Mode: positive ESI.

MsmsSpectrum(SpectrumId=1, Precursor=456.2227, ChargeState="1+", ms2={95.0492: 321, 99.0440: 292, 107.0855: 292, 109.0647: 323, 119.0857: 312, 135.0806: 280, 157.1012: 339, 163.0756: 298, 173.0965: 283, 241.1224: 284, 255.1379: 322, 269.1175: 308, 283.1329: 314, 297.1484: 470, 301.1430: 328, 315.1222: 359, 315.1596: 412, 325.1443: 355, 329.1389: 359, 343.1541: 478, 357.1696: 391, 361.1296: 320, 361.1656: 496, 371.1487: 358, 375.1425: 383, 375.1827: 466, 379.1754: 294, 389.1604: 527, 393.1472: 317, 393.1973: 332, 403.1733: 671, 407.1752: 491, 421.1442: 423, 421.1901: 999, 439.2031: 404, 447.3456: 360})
C22H34NO9+; most likely C22H30O9 as [M+NH4]+. No structure assigned. RT 6.5 min.
Peaks: 389.1604 = C21H25O7+ | 379.1754 = C20H27O7+ | 371.1487 = C21H23O6+ | 361.1656 = C20H25O6+ | 361.1296 = C19H21O7+ | 357.1696 = C21H25O5+ | 343.1541 = C20H23O5+ | 329.1389 = C19H21O5+ | 325.1443 = C20H21O4+ | 315.1596 = C19H23O4+ | 297.1484 = C19H21O3+ | 241.1224 = C16H17O2+ | 173.0965 = C12H13O+ | 163.0756 = C10H11O2+ | 157.1012 = C12H13+ | 135.0806 = C9H11O+ | 119.0857 = C9H11+ | 109.0647 = C7H9O+ | 107.0855 = C8H11+ | 99.0440 = C5H7O2+ | 95.0492 = C6H7O+

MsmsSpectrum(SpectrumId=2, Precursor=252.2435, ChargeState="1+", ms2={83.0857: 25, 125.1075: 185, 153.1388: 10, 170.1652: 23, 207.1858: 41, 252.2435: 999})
[M+H]+ of C15H29N3; best candidate, uncertain: 2,3-dicyclohexyl-1,1-dimethylguanidine, CN(C)C(=NC1CCCCC1)NC1CCCCC1. Likely class: Organonitrogen compounds. RT 7.5 min.
Possible structures for C15H29N3 [M+H]+ (probability): 2,3-dicyclohexyl-1,1-dimethylguanidine, CN(C)C(=NC1CCCCC1)NC1CCCCC1: 51% | not listed: 49%
Peaks: 252.2435 = C15H30N3+ (precursor) | 207.1858 = C13H23N2+ | 170.1652 = C9H20N3+ | 153.1388 = C9H17N2+ | 125.1075 = C7H13N2+ | 83.0857 = C6H11+

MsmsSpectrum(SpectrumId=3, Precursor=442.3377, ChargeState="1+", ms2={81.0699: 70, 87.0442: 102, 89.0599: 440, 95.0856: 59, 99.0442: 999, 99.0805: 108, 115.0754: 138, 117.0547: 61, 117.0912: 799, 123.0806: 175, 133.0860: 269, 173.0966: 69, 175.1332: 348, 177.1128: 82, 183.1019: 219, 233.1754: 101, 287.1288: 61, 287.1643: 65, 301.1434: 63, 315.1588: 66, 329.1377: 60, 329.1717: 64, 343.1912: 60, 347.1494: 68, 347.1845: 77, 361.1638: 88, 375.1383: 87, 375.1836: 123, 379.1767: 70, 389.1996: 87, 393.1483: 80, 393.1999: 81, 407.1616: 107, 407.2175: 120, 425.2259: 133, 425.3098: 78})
[M+NH4]+ of C21H44O8; a weak lead is PPG (7), CC(O)COC(C)COC(C)COC(C)COC(C)COC(C)COC(C)CO or something close to it. RT 7.1 min.
Possible structures for C21H44O8 [M+NH4]+ (probability): PPG (7), CC(O)COC(C)COC(C)COC(C)COC(C)COC(C)COC(C)CO: 8% | OCCCOCCCOCCCOCCCOCCCOCCCOCCCO: 3% | not listed: 89%
Peaks: 425.3098 = C21H45O8+ | 233.1754 = C12H25O4+ | 183.1019 = C10H15O3+ | 177.1128 = C8H17O4+ | 175.1332 = C9H19O3+ | 173.0966 = C12H13O+ | 133.0860 = C6H13O3+ | 123.0806 = C8H11O+ | 117.0912 = C6H13O2+ | 117.0547 = C5H9O3+ | 115.0754 = C6H11O2+ | 99.0805 = C6H11O+ | 99.0442 = C5H7O2+ | 95.0856 = C7H11+ | 89.0599 = C4H9O2+ | 87.0442 = C4H7O2+ | 81.0699 = C6H9+

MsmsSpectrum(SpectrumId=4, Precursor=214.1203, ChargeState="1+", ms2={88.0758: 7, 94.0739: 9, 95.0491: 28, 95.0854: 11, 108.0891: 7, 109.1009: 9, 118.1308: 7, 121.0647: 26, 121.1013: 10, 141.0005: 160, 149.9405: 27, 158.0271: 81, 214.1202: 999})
Small ions: 121.1013 C9H13+, 121.0647 C8H9O+, 109.1009 C8H13+, 95.0854 C7H11+, 95.0491 C6H7O+. RT 7.8 min.

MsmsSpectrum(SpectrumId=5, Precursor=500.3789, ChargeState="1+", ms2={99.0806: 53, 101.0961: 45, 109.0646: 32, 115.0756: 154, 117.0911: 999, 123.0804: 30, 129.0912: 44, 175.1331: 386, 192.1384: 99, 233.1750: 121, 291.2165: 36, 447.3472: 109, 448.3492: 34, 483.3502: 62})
[M+NH4]+ of C24H50O9, probably PPG (8), CC(O)COC(C)COC(C)COC(C)COC(C)COC(C)COC(C)COC(C)CO. Likely class: Organooxygen compounds. RT 7.8 min.
Possible structures for C24H50O9 [M+NH4]+ (probability): PPG (8), CC(O)COC(C)COC(C)COC(C)COC(C)COC(C)COC(C)COC(C)CO: 75% | OCCCOCCCOCCCOCCCOCCCOCCCOCCCOCCCO: 5% | CC(O)COC(C)COC(C)COC(C)COCC(C)OCC(C)OCC(C)OCC(C)O: 4% | not listed: 16%
Peaks: 233.1750 = C12H25O4+ | 192.1384 = C12H18NO+ | 175.1331 = C9H19O3+ | 129.0912 = C7H13O2+ | 117.0911 = C6H13O2+ | 115.0756 = C6H11O2+ | 101.0961 = C6H13O+ | 99.0806 = C6H11O+

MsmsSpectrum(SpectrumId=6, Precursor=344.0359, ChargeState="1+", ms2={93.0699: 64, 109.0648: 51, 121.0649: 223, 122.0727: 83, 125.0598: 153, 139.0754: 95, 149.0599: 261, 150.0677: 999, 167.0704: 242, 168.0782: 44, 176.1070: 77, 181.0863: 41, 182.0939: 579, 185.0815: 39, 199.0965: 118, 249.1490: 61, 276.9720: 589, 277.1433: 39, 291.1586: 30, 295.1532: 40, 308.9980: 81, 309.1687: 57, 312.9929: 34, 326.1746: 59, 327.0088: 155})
Mass differences fit NH3 to 327.0088. Small ions: 125.0598 C7H9O2+, 121.0649 C8H9O+, 109.0648 C7H9O+, 93.0699 C7H9+. Ranked ion formulas (unconfirmed): C14H15ClNO5S+ 0.38. RT 7.6 min.

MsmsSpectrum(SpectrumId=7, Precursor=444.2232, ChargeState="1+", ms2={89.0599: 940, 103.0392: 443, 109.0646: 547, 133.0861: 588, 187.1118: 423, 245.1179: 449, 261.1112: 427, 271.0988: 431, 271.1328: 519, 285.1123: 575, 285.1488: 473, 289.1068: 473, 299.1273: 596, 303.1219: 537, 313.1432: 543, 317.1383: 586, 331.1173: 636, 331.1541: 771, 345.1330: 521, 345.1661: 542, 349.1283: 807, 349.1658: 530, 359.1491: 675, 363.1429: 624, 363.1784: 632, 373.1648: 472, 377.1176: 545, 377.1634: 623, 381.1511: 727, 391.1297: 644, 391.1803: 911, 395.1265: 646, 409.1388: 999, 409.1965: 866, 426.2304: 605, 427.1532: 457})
C21H34NO9+; most likely C21H30O9 as [M+NH4]+. No structure assigned. RT 6.1 min.

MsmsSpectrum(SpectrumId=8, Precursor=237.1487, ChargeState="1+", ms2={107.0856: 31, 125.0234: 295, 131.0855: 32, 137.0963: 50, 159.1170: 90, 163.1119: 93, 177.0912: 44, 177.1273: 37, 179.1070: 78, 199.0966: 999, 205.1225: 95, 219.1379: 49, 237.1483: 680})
C14H21O3+; most likely C14H20O3 as [M+H]+. No structure assigned. Much of the strong signal is not assigned to this ion. RT 7.2 min.

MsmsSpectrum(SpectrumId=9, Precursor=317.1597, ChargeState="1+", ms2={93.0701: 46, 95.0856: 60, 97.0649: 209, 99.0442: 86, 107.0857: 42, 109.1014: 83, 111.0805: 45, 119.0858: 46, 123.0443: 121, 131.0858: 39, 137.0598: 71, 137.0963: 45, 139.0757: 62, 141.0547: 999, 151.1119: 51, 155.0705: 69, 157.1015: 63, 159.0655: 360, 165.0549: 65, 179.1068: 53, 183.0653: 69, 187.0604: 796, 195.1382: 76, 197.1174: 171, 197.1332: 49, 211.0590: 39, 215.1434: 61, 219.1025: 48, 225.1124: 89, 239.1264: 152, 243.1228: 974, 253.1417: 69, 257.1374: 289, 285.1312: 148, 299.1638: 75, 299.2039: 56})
C15H25O7+; most likely C15H24O7 as [M+H]+. No structure assigned. RT 7.7 min.
Peaks: 243.1228 = C12H19O5+ | 225.1124 = C12H17O4+ | 219.1025 = C13H15O3+ | 197.1174 = C11H17O3+ | 195.1382 = C12H19O2+ | 187.0604 = C8H11O5+ | 183.0653 = C9H11O4+ | 179.1068 = C11H15O2+ | 165.0549 = C9H9O3+ | 159.0655 = C7H11O4+ | 157.1015 = C12H13+ | 155.0705 = C8H11O3+ | 151.1119 = C10H15O+ | 141.0547 = C7H9O3+ | 139.0757 = C8H11O2+ | 137.0963 = C9H13O+ | 137.0598 = C8H9O2+ | 123.0443 = C7H7O2+ | 119.0858 = C9H11+ | 111.0805 = C7H11O+ | 109.1014 = C8H13+ | 107.0857 = C8H11+ | 99.0442 = C5H7O2+ | 97.0649 = C6H9O+ | 95.0856 = C7H11+ | 93.0701 = C7H9+

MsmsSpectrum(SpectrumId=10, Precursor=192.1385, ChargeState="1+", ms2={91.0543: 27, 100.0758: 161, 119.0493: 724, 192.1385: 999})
[M+H]+ of C12H17NO; best candidate, uncertain: DEET, CCN(CC)C(=O)c1cccc(C)c1. Likely class: Benzene and substituted derivatives. RT 7.4 min.
Possible structures for C12H17NO [M+H]+ (probability): DEET, CCN(CC)C(=O)c1cccc(C)c1: 68% | not listed: 32%
Peaks: 192.1385 = C12H18NO+ (precursor) | 119.0493 = C8H7O+ | 100.0758 = C5H10NO+

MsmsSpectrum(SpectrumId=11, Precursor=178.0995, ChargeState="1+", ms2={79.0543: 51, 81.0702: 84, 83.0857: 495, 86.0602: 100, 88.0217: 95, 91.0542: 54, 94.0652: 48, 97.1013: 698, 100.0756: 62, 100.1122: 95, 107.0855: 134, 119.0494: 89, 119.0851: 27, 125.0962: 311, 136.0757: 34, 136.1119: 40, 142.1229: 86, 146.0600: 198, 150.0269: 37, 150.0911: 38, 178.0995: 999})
[M+H]+ of C8H16ClNO; best candidate, uncertain: 8-chlorooctanamide, NC(=O)CCCCCCCCl. RT 6.6 min.
Possible structures for C8H16ClNO [M+H]+ (probability): 8-chlorooctanamide, NC(=O)CCCCCCCCl: 62% | not listed: 38%
Peaks: 178.0995 = C8H17ClNO+ (precursor) | 142.1229 = C8H16NO+ | 100.1122 = C6H14N+ | 100.0756 = C5H10NO+ | 97.1013 = C7H13+ | 86.0602 = C4H8NO+ | 83.0857 = C6H11+ | 81.0702 = C6H9+ | 79.0543 = C6H7+

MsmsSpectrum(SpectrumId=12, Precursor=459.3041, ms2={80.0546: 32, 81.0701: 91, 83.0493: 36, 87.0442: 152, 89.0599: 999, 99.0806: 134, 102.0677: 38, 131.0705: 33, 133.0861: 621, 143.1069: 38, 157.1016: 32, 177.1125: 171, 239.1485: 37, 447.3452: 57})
Small ions: 133.0861 C6H13O3+, 99.0806 C6H11O+, 89.0599 C4H9O2+, 87.0442 C4H7O2+, 81.0701 C6H9+. RT 6.1 min.

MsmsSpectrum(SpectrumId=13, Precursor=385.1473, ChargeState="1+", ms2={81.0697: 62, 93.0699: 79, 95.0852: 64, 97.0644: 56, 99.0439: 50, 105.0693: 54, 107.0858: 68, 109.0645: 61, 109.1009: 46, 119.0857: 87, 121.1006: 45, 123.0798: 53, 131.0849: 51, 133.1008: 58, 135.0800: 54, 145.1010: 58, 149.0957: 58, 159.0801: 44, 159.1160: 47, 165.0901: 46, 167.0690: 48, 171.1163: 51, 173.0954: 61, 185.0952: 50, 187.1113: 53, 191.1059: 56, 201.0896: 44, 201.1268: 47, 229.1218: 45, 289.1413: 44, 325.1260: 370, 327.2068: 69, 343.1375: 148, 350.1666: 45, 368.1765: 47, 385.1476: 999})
Ion formula probably C16H26NaO9+. RT 7.4 min.
Peaks: 385.1476 = C16H26NaO9+ (precursor) | 343.1375 = C14H24NaO8+ | 325.1260 = C14H22NaO7+ | 289.1413 = C15H22NaO4+ | 229.1218 = C15H17O2+ | 201.1268 = C14H17O+ | 201.0896 = C11H14NaO2+ | 191.1059 = C12H15O2+ | 187.1113 = C13H15O+ | 173.0954 = C12H13O+ | 171.1163 = C13H15+ | 159.1160 = C12H15+ | 159.0801 = C11H11O+ | 149.0957 = C10H13O+ | 145.1010 = C11H13+ | 135.0800 = C9H11O+ | 133.1008 = C10H13+ | 131.0849 = C10H11+ | 123.0798 = C8H11O+ | 121.1006 = C9H13+ | 119.0857 = C9H11+ | 109.1009 = C8H13+ | 109.0645 = C7H9O+ | 107.0858 = C8H11+ | 105.0693 = C8H9+ | 99.0439 = C5H7O2+ | 97.0644 = C6H9O+ | 95.0852 = C7H11+ | 93.0699 = C7H9+ | 81.0697 = C6H9+

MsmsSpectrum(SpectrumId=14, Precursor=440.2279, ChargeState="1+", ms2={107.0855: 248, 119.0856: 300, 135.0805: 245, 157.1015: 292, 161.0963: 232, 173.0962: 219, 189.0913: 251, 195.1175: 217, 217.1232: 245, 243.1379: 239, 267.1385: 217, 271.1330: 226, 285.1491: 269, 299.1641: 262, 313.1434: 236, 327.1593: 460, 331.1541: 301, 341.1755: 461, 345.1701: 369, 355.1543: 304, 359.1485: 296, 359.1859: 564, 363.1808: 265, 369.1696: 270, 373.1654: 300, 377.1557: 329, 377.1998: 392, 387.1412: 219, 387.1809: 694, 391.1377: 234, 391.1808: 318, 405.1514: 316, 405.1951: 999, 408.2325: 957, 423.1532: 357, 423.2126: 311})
C22H34NO8+; most likely C22H30O8 as [M+NH4]+. No structure assigned. RT 6.8 min.
Peaks: 387.1809 = C22H27O6+ | 373.1654 = C21H25O6+ | 369.1696 = C22H25O5+ | 363.1808 = C20H27O6+ | 359.1859 = C21H27O5+ | 359.1485 = C20H23O6+ | 355.1543 = C21H23O5+ | 345.1701 = C20H25O5+ | 341.1755 = C21H25O4+ | 331.1541 = C19H23O5+ | 327.1593 = C20H23O4+ | 313.1434 = C19H21O4+ | 299.1641 = C19H23O3+ | 243.1379 = C16H19O2+ | 217.1232 = C14H17O2+ | 195.1175 = C15H15+ | 189.0913 = C12H13O2+ | 173.0962 = C12H13O+ | 161.0963 = C11H13O+ | 157.1015 = C12H13+ | 135.0805 = C9H11O+ | 119.0856 = C9H11+ | 107.0855 = C8H11+

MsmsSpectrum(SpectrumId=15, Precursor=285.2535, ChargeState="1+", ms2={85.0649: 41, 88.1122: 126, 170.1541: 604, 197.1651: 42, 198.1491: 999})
[M+H]+ of C16H32N2O2; best candidate, uncertain: N,N'-dipentylhexanediamide, CCCCCNC(=O)CCCCC(=O)NCCCCC. Likely class: Fatty Acyls. RT 8.1 min.
Possible structures for C16H32N2O2 [M+H]+ (probability): N,N'-dipentylhexanediamide, CCCCCNC(=O)CCCCC(=O)NCCCCC: 58% | N,N'-bis(3-methylbutyl)hexanediamide, CC(C)CCNC(=O)CCCCC(=O)NCCC(C)C: 6% | not listed: 36%
Peaks: 198.1491 = C11H20NO2+ | 197.1651 = C11H21N2O+ | 170.1541 = C10H20NO+ | 88.1122 = C5H14N+ | 85.0649 = C5H9O+

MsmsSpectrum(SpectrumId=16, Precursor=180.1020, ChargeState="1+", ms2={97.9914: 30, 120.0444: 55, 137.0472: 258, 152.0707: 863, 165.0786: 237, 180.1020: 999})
[M+H]+ of C10H13NO2; best candidate, uncertain: ethyl 4-(methylamino)benzoate, CCOC(=O)c1ccc(NC)cc1. Likely class: Benzene and substituted derivatives. RT 8.1 min.
Possible structures for C10H13NO2 [M+H]+ (probability): ethyl 4-(methylamino)benzoate, CCOC(=O)c1ccc(NC)cc1: 54% | not listed: 46%
Peaks: 180.1020 = C10H14NO2+ (precursor) | 165.0786 = C9H11NO2+• | 152.0707 = C8H10NO2+ | 137.0472 = C7H7NO2+• | 120.0444 = C7H6NO+

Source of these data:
Source given for the study: Coral reef
Material: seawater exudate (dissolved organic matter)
Setting: coral reef, Mo'orea (mesocosm incubation)
Dataset: IIN - Coral Reef Metabolites Moorea
